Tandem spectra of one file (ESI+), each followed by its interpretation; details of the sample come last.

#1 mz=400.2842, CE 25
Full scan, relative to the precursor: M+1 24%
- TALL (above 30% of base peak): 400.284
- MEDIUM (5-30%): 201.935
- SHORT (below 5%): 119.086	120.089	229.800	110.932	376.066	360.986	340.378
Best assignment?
The ion is C20H43KNO4+. This ion alone may not settle the call. Retention time: 1.3 min.

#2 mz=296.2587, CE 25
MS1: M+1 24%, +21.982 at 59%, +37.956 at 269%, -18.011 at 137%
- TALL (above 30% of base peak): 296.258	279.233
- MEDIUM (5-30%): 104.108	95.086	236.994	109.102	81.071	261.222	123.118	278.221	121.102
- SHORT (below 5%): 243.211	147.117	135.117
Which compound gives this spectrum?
Losses from the precursor: NH3 to 279.233, H2O + NH3 to 261.222. Small ions: 135.117 C10H15+, 123.118 C9H15+, 121.102 C9H13+, 109.102 C8H13+, 104.108 C5H14NO+, 95.086 C7H11+, 81.071 C6H9+. Retention time: 1.4 min.

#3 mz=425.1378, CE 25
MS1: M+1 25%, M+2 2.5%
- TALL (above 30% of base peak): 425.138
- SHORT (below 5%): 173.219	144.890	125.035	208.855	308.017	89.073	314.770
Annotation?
Tentative composition C22H26KO6+. This ion alone may not settle the call. Retention time: 1.3 min.

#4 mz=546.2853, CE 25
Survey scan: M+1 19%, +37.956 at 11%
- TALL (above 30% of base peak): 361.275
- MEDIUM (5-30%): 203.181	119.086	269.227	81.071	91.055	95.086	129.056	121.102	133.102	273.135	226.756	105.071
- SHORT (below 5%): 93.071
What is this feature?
The ion is C26H45NO9P+. Retention time: 1.4 min.

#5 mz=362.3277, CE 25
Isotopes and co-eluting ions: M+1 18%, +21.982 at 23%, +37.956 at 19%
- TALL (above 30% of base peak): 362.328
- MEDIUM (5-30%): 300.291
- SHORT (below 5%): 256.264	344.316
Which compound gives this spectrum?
Tentative composition C20H44NO4+. A better scan would help confirm this. Retention time: 1.3 min.

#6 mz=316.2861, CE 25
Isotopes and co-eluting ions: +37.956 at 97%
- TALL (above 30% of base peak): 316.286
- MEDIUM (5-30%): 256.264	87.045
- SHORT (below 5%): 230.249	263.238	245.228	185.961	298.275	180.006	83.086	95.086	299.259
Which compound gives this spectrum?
The ion is C18H38NO3+. Retention time: 1.3 min.

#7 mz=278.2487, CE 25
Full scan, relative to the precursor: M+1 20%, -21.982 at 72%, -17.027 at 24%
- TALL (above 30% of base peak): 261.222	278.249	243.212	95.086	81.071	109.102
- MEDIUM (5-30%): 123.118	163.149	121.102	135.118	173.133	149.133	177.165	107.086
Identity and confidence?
The ion is C18H32NO+. Retention time: 1.4 min.
Annotated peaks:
- 81.071 C6H9+
- 95.086 C7H11+
- 107.086 C8H11+
- 109.102 C8H13+
- 121.102 C9H13+
- 123.118 C9H15+
- 135.118 C10H15+
- 149.133 C11H17+
- 163.149 C12H19+
- 177.165 C13H21+
- 243.212 C18H27+
- 278.249 C18H32NO+ (precursor)

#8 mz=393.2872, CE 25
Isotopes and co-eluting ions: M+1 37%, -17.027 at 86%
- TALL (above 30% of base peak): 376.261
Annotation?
Tentative composition C21H37N4O3+. A better scan would help confirm this. Retention time: 1.3 min.

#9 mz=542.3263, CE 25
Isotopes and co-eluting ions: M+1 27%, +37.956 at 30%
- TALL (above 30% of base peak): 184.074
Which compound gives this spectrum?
The ion is C28H49NO7P+. Class: Glycerophospholipids. A better scan would help confirm this. Retention time: 1.4 min.
Annotated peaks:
- 184.074 C5H15NO4P+

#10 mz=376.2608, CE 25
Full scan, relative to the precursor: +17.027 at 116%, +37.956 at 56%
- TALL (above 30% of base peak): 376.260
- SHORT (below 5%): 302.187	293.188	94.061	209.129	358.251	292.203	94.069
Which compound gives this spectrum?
The ion is C21H34N3O3+. A better scan would help confirm this. Retention time: 1.3 min.

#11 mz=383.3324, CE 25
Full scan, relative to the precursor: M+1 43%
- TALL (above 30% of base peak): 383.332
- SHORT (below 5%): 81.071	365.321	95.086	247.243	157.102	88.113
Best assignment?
Likely formula C27H42O ([M+H]+, ion C27H43O+). Retention time: 1.3 min.
Annotated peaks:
- 81.071 C6H9+
- 95.086 C7H11+
- 157.102 C12H13+
- 247.243 C18H31+
- 383.332 C27H43O+ (precursor)
Ranked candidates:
- 3,5-cholestadien-7-one, CC(C)CCCC(C)C1CCC2C3C(=O)C=C4C=CCCC4(C)C3CCC12C as [M+H]+: 0.51
- CC(C)CCCC(C)C1CCC2C3=CC=C4CC(=O)CCC4(C)C3CCC21C as [M+H]+: 0.13
- 7-Oxocholesterol, CC(C)CCCC(C)C1CCC2C3C(=O)C=C4CC(O)CCC4(C)C3CCC12C as [M+H-H2O]+: 0.04
- CC(C)CCCC(C)C1CCC2C3C(C=O)=C4C=CCCC4(C)C3CCC12C as [M+H]+: 0.04
- not listed: 0.28

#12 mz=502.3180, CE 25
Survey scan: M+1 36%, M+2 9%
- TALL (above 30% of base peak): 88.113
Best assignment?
Small ions: 88.113 C5H14N+. Candidate ion formulas, none certain: C29H44NO6+ 0.74. Retention time: 1.3 min.

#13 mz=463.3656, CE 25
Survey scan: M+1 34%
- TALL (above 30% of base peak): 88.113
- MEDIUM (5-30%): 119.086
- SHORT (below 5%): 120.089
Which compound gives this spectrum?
Small ions: 119.086 C9H11+, 88.113 C5H14N+. Candidate ion formulas, none certain: C26H47N4O3+ 0.11. Retention time: 1.3 min.

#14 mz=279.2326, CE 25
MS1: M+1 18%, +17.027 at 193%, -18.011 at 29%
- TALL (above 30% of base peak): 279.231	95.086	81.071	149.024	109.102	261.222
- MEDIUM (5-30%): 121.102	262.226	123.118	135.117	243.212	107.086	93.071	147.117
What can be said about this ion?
The ion is C18H31O2+. Retention time: 1.4 min.
Annotated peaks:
- 81.071 C6H9+
- 93.071 C7H9+
- 95.086 C7H11+
- 107.086 C8H11+
- 109.102 C8H13+
- 121.102 C9H13+
- 123.118 C9H15+
- 135.117 C10H15+
- 147.117 C11H15+
- 243.212 C18H27+
- 279.231 C18H31O2+ (precursor)

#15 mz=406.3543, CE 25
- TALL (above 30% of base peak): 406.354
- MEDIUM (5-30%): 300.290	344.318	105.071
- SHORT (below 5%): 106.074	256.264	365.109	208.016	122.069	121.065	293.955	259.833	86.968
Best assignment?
Tentative composition C22H48NO5+. A better scan would help confirm this. Retention time: 1.3 min.

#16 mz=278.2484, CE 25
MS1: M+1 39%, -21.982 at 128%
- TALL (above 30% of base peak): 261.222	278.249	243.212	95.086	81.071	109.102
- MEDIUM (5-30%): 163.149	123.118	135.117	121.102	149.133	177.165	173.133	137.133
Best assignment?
The ion is C18H32NO+. Retention time: 1.3 min.
Annotated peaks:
- 81.071 C6H9+
- 95.086 C7H11+
- 109.102 C8H13+
- 121.102 C9H13+
- 123.118 C9H15+
- 135.117 C10H15+
- 137.133 C10H17+
- 149.133 C11H17+
- 163.149 C12H19+
- 177.165 C13H21+
- 278.249 C18H32NO+ (precursor)

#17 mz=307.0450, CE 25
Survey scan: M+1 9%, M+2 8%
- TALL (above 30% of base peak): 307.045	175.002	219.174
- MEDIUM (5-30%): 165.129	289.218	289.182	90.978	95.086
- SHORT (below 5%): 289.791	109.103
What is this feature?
Losses from the precursor: C5H8O4 to 175.002. Small ions: 95.086 C7H11+. Retention time: 1.4 min.

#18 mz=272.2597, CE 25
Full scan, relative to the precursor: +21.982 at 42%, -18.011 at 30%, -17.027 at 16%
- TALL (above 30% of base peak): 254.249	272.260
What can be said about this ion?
The ion is C16H34NO2+. A better scan would help confirm this. Retention time: 1.3 min.

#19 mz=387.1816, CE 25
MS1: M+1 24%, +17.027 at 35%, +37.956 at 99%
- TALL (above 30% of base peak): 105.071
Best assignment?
Tentative composition C22H27O6+. Retention time: 1.3 min.
Annotated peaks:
- 105.071 C8H9+

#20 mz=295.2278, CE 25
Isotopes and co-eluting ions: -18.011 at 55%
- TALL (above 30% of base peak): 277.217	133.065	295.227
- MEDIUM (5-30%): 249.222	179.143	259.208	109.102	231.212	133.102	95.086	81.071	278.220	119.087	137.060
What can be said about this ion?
Losses from the precursor: 2 H2O to 259.208, CH2O2 to 249.222, CH2O2 + H2O to 231.212. Small ions: 133.102 C10H13+, 119.087 C9H11+, 109.102 C8H13+, 95.086 C7H11+, 81.071 C6H9+. Retention time: 1.3 min.

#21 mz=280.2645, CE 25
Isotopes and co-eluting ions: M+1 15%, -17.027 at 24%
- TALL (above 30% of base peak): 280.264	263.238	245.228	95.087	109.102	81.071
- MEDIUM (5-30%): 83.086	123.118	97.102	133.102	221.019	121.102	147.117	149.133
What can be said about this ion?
The ion is C18H34NO+. Retention time: 1.4 min.
Annotated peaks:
- 81.071 C6H9+
- 83.086 C6H11+
- 95.087 C7H11+
- 97.102 C7H13+
- 109.102 C8H13+
- 121.102 C9H13+
- 123.118 C9H15+
- 133.102 C10H13+
- 147.117 C11H15+
- 149.133 C11H17+
- 245.228 C18H29+
- 280.264 C18H34NO+ (precursor)

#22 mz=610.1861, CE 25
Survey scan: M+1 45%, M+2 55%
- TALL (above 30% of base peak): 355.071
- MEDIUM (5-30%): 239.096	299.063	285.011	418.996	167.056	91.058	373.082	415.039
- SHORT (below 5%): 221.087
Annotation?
Reads as siloxane background ion. Retention time: 1.3 min.

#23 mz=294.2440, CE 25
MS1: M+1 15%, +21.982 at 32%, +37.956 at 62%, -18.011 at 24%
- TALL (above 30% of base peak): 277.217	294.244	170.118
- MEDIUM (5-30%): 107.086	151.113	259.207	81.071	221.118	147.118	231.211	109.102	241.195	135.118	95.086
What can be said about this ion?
The ion is C18H32NO2+. Retention time: 1.4 min.
Annotated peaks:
- 81.071 C6H9+
- 95.086 C7H11+
- 107.086 C8H11+
- 109.102 C8H13+
- 135.118 C10H15+
- 147.118 C11H15+
- 151.113 C10H15O+
- 170.118 C9H16NO2+
- 294.244 C18H32NO2+ (precursor)

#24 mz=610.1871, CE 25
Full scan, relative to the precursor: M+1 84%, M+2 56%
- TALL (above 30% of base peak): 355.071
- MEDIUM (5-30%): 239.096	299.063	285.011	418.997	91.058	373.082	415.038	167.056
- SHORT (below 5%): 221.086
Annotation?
Reads as siloxane background ion. Retention time: 1.4 min.

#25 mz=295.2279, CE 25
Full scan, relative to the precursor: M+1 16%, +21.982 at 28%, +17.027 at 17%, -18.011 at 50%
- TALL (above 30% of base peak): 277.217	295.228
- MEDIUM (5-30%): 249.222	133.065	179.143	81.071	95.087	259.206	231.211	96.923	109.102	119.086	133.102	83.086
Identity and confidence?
The ion is C18H31O3+. Retention time: 1.4 min.

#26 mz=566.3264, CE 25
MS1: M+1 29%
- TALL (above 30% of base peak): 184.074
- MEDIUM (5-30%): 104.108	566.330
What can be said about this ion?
Tentative composition C28H50NNaO7P+. This ion alone may not settle the call. Retention time: 1.4 min.
Annotated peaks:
- 104.108 C5H14NO+
- 566.330 C28H50NNaO7P+ (precursor)

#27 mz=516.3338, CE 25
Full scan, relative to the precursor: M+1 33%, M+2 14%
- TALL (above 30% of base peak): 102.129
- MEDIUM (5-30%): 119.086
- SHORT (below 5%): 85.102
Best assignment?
Candidate ion formulas, none certain: C30H46NO6+ 0.82. Assuming C30H46NO6+: assigned ions: 119.086 C9H11+, 102.129 C6H16N+, 85.102 C6H13+. Retention time: 1.3 min.

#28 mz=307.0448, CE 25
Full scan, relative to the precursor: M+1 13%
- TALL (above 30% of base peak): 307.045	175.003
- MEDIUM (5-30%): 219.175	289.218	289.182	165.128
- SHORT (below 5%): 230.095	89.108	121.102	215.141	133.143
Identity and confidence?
Losses from the precursor: C5H8O4 to 175.003. Small ions: 89.108 C4H13N2+. Retention time: 1.3 min.

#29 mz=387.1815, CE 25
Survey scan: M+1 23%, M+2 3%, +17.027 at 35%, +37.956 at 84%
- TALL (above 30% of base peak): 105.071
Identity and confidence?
[M+H]+ of C22H26O6; best candidate, uncertain: Cc1ccc(C2OC3COC(c4ccc(C)cc4)OC3C(C(O)CO)O2)cc1. Retention time: 1.5 min.
Annotated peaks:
- 105.071 C8H9+
Ranked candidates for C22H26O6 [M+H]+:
- Cc1ccc(C2OC3COC(c4ccc(C)cc4)OC3C(C(O)CO)O2)cc1: 0.59
- not listed: 0.41

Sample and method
MS platform: Thermo Q Exactive Plus Orbitrap
Run type: pooled QC
Method: positive mode, reversed phase C18
Sample: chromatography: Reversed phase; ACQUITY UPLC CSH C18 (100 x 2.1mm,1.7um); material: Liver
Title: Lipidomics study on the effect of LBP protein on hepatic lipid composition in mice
